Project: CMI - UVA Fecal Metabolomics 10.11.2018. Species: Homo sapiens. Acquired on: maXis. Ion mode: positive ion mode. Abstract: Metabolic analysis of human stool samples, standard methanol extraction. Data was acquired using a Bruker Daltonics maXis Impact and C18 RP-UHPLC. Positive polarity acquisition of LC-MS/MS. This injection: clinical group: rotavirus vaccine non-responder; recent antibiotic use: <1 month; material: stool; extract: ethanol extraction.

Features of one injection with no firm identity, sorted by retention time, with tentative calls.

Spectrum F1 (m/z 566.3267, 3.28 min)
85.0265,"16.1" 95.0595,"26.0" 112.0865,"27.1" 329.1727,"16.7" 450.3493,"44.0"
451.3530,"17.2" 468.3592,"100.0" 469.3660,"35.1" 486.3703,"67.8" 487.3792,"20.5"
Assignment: Tentative composition C29H48N3O6S+. Class: Steroids and steroid derivatives. Confidence 0.80.
Fragment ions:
- m/z 95.0595 C5H7N2+
- m/z 112.0865 C5H10N3+
- m/z 329.1727 C15H25N2O6+
- m/z 468.3592 C29H46N3O2+
- m/z 469.3660 C29H47N3O2+•
- m/z 486.3703 C29H48N3O3+

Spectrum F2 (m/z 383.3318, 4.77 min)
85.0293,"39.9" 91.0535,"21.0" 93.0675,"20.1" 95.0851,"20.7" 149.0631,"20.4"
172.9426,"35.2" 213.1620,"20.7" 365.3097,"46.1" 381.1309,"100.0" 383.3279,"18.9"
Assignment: Low-mass fragments fit 95.0851 C7H11+, 85.0293 C4H5O2+. Formula: undetermined. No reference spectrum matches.

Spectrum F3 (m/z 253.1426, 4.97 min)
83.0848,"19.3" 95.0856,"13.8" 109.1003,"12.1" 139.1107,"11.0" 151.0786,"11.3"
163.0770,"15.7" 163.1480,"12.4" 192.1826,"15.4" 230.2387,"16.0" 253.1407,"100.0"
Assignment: Tentative composition C12H22NaO4+. A better scan would help confirm this.

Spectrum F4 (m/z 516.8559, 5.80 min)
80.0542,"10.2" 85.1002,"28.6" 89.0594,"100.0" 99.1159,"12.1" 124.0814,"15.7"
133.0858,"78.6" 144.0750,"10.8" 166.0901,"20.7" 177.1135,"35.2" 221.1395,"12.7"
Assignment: Low-mass fragments fit 89.0594 C4H9O2+. Formula: undetermined. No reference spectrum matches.

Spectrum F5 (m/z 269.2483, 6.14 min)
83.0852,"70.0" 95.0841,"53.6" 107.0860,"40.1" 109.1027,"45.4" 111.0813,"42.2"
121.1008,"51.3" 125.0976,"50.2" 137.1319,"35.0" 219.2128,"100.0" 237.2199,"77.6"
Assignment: Composition C17H33O2+; not identified further. A better scan would help confirm this.

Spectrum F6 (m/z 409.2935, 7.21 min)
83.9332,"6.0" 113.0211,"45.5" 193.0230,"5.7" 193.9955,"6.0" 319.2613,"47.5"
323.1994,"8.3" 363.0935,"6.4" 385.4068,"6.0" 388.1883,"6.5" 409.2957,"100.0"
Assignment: Formula: undetermined. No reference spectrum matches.

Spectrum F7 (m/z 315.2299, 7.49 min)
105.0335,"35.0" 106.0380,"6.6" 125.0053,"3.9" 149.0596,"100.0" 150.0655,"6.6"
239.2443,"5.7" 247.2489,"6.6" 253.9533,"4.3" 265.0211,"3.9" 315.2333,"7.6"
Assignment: Composition C19H32NaO2+; not identified further. This ion alone may not settle the call.

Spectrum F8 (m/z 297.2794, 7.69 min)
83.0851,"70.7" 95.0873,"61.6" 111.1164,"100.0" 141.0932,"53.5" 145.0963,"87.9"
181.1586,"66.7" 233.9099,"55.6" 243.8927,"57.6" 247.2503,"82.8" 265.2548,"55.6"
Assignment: Tentative composition C19H37O2+. Some main peaks are unassigned, so the spectrum may be mixed.
